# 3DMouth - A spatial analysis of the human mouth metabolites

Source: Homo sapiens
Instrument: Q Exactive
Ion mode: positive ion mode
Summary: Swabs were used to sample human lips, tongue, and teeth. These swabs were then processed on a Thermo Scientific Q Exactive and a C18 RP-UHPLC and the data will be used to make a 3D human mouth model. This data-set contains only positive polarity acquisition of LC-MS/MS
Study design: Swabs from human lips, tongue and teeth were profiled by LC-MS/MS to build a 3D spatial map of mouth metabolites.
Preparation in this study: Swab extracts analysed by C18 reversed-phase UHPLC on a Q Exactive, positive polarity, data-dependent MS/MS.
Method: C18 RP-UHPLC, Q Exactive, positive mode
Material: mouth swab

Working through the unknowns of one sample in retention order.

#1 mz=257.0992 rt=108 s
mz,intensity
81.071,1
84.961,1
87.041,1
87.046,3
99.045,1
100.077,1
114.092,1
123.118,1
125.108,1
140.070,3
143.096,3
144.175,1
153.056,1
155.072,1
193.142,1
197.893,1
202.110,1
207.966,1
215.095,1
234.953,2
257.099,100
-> Ion formula probably C10H18NaO6+. This ion alone may not settle the call.

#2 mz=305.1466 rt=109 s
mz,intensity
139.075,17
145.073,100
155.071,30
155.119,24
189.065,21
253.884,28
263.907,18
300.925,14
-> By mass alone: 155.119 C8H15N2O+. Ranked ion formulas (unconfirmed): C11H21N4O6+, score 0.37.

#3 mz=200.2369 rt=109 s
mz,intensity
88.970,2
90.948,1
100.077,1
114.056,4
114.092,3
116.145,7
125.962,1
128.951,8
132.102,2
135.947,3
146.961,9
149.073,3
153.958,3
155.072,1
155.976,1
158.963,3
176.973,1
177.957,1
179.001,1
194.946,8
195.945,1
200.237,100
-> Ion formula probably C13H30N+.

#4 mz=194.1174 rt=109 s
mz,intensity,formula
89.061,11,
107.051,4,
107.071,1,
109.960,4,
121.077,2,
133.087,2,
135.044,50,C8H7O2+ (loss of C3H9N)
136.049,5,
141.972,3,
142.980,2,
149.071,12,
151.088,2,
170.973,8,
177.068,3,
194.117,100,C11H16NO2+ precursor
-> Composition C11H16NO2+; not identified further. This scan alone may not settle the call. Estimated probability 0.97.

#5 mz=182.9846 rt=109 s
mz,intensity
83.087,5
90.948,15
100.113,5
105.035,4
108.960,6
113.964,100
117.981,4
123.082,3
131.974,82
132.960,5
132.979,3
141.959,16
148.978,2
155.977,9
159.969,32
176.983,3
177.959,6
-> Likely inorganic or metal-containing ion. Estimated probability 0.80.

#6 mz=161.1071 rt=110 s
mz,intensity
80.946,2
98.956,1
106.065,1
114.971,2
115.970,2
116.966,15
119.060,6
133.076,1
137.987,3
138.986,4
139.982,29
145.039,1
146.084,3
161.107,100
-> Mass differences fit C3H6 to 119.060. By mass alone: 119.060 C7H7N2+.

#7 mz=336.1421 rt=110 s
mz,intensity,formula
114.897,1,
142.829,1,
145.075,1,C7H10N2Na+ (loss of C9H9N3O2)
177.046,1,
188.082,1,C10H10N3O+ (loss of C6H9N2NaO)
207.055,1,C13H7N2O+ (loss of C3H12N3NaO)
214.062,9,
215.062,1,
221.073,3,C14H9N2O+ (loss of C2H10N3NaO)
222.058,1,
240.068,1,
247.088,3,
251.083,1,C15H11N2O2+ (loss of CH8N3Na)
265.099,1,
291.111,15,
308.069,1,
319.117,5,C16H16N4NaO2+ (loss of NH3)
332.868,1,
336.142,100,C16H19N5NaO2+ precursor
-> Ion formula probably C16H19N5NaO2+. This scan alone may not settle the call. Estimated probability 0.62.

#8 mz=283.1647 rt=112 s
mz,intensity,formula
87.045,23,C4H7O2+ (loss of C10H16N2O2)
89.060,67,
103.040,25,
103.077,50,
117.055,22,C5H9O3+ (loss of C9H14N2O)
117.093,9,
124.077,5,C7H10NO+ (loss of C7H13NO3)
133.088,40,
147.102,19,C7H15O3+ (loss of C7H8N2O)
149.071,100,C8H9N2O+ (loss of C6H14O3)
150.076,10,
151.088,4,C8H11N2O+ (loss of C6H12O3)
163.098,5,
166.052,4,
167.081,53,C8H11N2O2+ (loss of C6H12O2)
175.097,5,C8H15O4+ (loss of C6H8N2)
177.067,5,
177.114,10,
207.116,46,
209.141,4,
239.149,17,
267.144,20,
-> Ion formula probably C14H23N2O4+. Estimated probability 0.53.

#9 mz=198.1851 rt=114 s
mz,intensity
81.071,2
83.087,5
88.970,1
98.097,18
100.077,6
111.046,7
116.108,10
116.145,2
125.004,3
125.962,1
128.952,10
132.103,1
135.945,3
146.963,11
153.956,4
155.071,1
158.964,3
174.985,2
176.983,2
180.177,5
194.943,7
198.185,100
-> By mass alone: 98.097 C6H12N+.

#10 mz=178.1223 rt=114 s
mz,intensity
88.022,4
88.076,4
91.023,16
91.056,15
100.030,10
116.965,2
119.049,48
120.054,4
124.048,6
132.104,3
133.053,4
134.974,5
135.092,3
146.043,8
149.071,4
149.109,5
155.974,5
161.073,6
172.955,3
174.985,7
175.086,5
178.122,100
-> Ion formula probably C11H16NO+. This scan alone may not settle the call.

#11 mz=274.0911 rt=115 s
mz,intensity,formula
88.077,2,C4H10NO+ (loss of C6H3N4NaO2)
119.003,6,
125.109,11,
126.091,18,C7H12NO+ (loss of C3HN4NaO2)
127.096,2,
137.014,5,
149.072,3,C8H9N2O+ (loss of C2H4N3NaO2)
163.028,26,
164.033,2,
166.100,2,
181.041,14,
188.079,34,
189.085,3,
214.058,55,C9H9N3NaO2+ (loss of CH4N2O)
215.064,7,
231.085,30,C9H12N4NaO2+ (loss of HNCO)
232.092,2,
250.942,2,
256.146,2,
257.064,39,C10H10N4NaO3+ (loss of NH3)
258.072,6,C10H11N4NaO3+•
274.092,100,C10H13N5NaO3+ precursor
-> Ion formula probably C10H13N5NaO3+. Estimated probability 0.59.

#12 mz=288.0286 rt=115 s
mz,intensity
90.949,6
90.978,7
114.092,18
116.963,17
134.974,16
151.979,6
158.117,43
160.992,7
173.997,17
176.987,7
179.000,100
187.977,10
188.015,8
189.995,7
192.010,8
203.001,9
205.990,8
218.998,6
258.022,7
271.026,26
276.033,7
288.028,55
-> Reads as iron adduct ion (FeC10H16O6+). Estimated probability 0.79.

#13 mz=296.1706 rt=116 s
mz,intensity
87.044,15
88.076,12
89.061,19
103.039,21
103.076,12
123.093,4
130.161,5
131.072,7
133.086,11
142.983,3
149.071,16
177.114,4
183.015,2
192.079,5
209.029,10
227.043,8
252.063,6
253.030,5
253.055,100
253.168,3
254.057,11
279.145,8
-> Ion formula probably C12H26NO7+. This scan alone may not settle the call. Some main peaks are unassigned, so the spectrum may be mixed.

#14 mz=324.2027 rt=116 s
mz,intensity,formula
88.076,100,C4H10NO+
89.061,2,
89.079,5,
102.093,3,
111.045,3,
155.070,5,
173.081,6,C8H13O4+ (loss of C6H17NO3)
192.079,23,C11H12O3+•
193.083,3,
217.107,9,
253.059,2,
262.119,5,
279.145,46,C12H23O7+ (loss of C2H7N)
280.147,8,
291.149,6,
-> Ion formula probably C14H30NO7+. This ion alone may not settle the call. Estimated probability 0.85.

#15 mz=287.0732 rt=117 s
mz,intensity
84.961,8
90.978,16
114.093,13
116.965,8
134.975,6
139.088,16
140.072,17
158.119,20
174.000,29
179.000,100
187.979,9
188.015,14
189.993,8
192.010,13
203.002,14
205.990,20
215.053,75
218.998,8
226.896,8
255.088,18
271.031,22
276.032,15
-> Reads as iron adduct ion (FeC15H19O2+). Estimated probability 0.75.

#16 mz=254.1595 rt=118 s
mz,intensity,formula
87.045,3,
89.060,38,C4H9O2+ (loss of C6H15NO4)
100.077,3,
103.076,100,C5H11O2+ (loss of C5H13NO4)
104.079,8,
114.093,3,
121.087,2,
133.086,21,
134.091,3,
140.109,3,
147.103,12,
149.072,3,
165.114,4,
173.110,4,
177.115,5,
209.138,66,C9H21O5+ (loss of CH3NO)
210.141,9,
213.925,4,
232.931,4,
237.137,5,
250.939,5,
-> [M+NH4]+ of C10H20O6; a weak lead is 2-[2-[2-(2-methoxyethoxy)ethoxy]ethoxy]ethyl formate, COCCOCCOCCOCCOC=O or something close to it. Class: Carboxylic acids and derivatives. Estimated probability 0.51.
Structure candidates for C10H20O6 [M+NH4]+, most likely first: 2-[2-[2-(2-methoxyethoxy)ethoxy]ethoxy]ethyl formate, COCCOCCOCCOCCOC=O 0.35; none of these 0.65

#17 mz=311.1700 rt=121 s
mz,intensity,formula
83.086,19,C6H11+
87.045,14,
88.040,3,
88.077,5,
89.060,89,C4H9O2+
99.045,5,C5H7O2+
101.060,14,C5H9O2+
103.040,9,
103.076,17,C5H11O2+
117.056,8,
123.093,21,
133.086,40,
149.073,17,
167.081,100,
177.115,8,
193.099,3,
195.125,3,
219.117,8,
237.123,19,
249.163,9,
253.167,3,
283.174,12,C12H27O7+ (loss of CO)
-> Ion formula probably C13H27O8+. Estimated probability 0.69.

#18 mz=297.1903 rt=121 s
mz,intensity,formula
87.044,3,
89.060,79,C4H9O2+
90.063,4,
103.076,100,C5H11O2+ (loss of C8H18O5)
104.079,6,
107.071,3,
123.092,3,
133.086,37,
134.089,3,
147.101,18,C7H15O3+ (loss of C6H14O4)
149.071,3,
177.112,6,C8H17O4+ (loss of C5H12O3)
193.097,4,
297.190,5,C13H29O7+ precursor
-> [M+H]+ of C13H28O7; a weak lead is hexaethylene glycol monomethyl ether, COCCOCCOCCOCCOCCOCCO or something close to it. Class: Organooxygen compounds. Estimated probability 0.52.
Structure candidates for C13H28O7 [M+H]+, most likely first: hexaethylene glycol monomethyl ether, COCCOCCOCCOCCOCCOCCO 0.45; none of these 0.55

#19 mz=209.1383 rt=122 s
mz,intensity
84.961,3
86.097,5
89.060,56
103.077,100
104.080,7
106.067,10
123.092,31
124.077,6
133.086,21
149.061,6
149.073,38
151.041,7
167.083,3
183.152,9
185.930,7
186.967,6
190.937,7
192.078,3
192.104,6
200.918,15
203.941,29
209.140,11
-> Composition C9H21O5+; not identified further. Possibly formed in the source.

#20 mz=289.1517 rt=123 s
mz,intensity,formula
88.077,1,
90.978,2,
114.092,5,C6H12NO+ (loss of C8H10NNaO2)
145.073,40,C7H10N2Na+ (loss of C7H12O3)
146.079,3,
149.072,1,
158.120,8,
166.099,1,
189.063,15,C8H10N2NaO2+ (loss of C6H12O)
289.152,100,C14H22N2NaO3+ precursor
-> Ion formula probably C14H22N2NaO3+. Estimated probability 0.69.

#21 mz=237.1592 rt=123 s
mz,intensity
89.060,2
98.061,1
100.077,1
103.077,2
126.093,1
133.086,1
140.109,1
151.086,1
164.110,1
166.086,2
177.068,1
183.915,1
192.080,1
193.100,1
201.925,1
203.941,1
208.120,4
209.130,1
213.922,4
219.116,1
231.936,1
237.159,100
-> Ion formula probably C13H21N2O2+. This scan alone may not settle the call.

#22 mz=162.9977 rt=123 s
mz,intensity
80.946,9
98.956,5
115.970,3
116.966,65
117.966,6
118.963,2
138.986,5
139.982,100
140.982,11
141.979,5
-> Likely inorganic or metal-containing ion. Estimated probability 0.80.
